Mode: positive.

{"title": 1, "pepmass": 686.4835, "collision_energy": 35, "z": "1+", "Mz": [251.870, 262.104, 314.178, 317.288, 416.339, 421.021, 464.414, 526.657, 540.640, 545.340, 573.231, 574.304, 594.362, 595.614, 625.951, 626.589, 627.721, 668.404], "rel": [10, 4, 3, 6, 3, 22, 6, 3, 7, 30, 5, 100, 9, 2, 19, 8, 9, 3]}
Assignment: Ion formula probably C38H70O8P+. What was isolated is the M+1 isotope of that ion. It comes off at 45.3 min.

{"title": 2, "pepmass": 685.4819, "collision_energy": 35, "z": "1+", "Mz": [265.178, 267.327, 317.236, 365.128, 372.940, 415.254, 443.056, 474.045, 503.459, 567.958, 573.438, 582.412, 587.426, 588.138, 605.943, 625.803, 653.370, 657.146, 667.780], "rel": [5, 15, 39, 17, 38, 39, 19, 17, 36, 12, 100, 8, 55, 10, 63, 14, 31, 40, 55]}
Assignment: Ion formula probably C38H70O8P+. A better scan would help confirm this. Much of the strong signal is not assigned to this ion. It comes off at 45.3 min.

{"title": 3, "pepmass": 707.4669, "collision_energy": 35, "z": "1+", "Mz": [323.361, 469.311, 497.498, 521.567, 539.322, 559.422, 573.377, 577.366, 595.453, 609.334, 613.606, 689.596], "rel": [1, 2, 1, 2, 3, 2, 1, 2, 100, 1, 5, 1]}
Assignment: Ion formula probably C38H69NaO8P+. Another ion of the same compound would help confirm this. It comes off at 45.3 min.

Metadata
Study organism: Brassica oleracea var. capitata
Mass spectrometer: LTQ-FT (Thermo Fisher Scientific)
Sample: cultivar: Hatukoi; tissue: leaf; organism: Brassica oleracea var. capitata
Data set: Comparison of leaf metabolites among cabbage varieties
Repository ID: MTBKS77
